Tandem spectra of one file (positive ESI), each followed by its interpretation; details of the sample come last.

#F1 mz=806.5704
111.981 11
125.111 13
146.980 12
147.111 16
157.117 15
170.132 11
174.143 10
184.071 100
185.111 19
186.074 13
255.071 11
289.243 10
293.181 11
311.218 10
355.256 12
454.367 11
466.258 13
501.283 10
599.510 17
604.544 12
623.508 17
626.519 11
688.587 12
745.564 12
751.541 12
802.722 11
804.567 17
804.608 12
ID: Fragment formulas: 688.587 C43H78NO5+, 466.258 C21H41NO8P+, 311.218 C18H31O4+. Likely the lipid PC 38:6 (C46H80NO8P, [M+H]+). Eluted at 12.1 min.

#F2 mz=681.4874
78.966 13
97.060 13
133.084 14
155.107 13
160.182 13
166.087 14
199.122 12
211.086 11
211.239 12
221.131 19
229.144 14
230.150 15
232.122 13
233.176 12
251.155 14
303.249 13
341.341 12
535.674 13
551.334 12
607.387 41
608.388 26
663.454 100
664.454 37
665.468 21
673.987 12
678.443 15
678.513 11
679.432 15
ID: By mass alone: 160.182 C8H22N3+, 155.107 C9H15O2+. No formula scored well. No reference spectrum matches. Eluted at 9.4 min.

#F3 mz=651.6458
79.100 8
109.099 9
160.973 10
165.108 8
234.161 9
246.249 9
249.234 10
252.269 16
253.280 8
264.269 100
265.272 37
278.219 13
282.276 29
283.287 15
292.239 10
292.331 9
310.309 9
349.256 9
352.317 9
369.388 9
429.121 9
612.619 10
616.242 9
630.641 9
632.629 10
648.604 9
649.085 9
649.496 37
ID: A weak lead: Cer 42:1;O2, C42H83NO3, [M+H]+. The selected precursor is its M+1 isotope peak. Estimated probability 0.64. Eluted at 10.9 min.

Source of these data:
Organism listed for the study: Homo sapiens
MS platform: maXis
Preparation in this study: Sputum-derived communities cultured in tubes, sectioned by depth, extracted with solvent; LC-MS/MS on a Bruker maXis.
Sample metadata: treatment: untreated; material: sputum culture section
Data set: 3D WinCF Tubes
Repository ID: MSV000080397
